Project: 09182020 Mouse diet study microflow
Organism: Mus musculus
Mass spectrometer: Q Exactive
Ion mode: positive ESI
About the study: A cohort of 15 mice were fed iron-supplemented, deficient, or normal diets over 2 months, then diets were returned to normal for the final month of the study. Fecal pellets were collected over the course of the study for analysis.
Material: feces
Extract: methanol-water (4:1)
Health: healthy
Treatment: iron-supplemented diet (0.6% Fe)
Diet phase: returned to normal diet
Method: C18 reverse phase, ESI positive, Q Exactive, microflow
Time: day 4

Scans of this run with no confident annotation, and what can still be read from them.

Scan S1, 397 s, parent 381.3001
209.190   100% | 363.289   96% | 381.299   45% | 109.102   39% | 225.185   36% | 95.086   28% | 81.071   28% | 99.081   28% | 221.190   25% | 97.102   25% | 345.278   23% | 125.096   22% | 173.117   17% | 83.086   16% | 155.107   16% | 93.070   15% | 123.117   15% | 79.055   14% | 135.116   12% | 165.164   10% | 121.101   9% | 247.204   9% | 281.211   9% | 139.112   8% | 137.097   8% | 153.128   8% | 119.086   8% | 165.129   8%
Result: Best ion formula, uncertain: C23H41O4+.
Fragment ions: 79.055 C6H7+; 81.071 C6H9+; 83.086 C6H11+; 93.070 C7H9+; 95.086 C7H11+; 97.102 C7H13+; 99.081 C6H11O+; 109.102 C8H13+; 119.086 C9H11+; 123.117 C9H15+; 125.096 C8H13O+; 135.116 C10H15+; 137.097 C9H13O+; 139.112 C9H15O+; 153.128 C10H17O+; 155.107 C9H15O2+; 165.129 C11H17O+; 165.164 C12H21+; 173.117 C9H17O3+; 209.190 C14H25O+; 221.190 C15H25O+; 225.185 C14H25O2+; 281.211 C17H29O3+; 381.299 C23H41O4+ precursor

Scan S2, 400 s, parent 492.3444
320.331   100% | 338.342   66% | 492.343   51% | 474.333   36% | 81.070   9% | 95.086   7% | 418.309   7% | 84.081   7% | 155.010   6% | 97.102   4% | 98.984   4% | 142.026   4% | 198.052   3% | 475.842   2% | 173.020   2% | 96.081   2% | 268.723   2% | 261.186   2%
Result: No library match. No formula scored well. By mass alone: 95.086 C7H11+, 84.081 C5H10N+, 81.070 C6H9+.

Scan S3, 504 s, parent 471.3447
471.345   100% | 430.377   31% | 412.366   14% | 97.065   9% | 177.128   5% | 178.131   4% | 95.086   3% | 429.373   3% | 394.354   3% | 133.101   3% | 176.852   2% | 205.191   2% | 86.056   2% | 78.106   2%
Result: The ion is C28H48NaO4+. This ion alone may not settle the call.
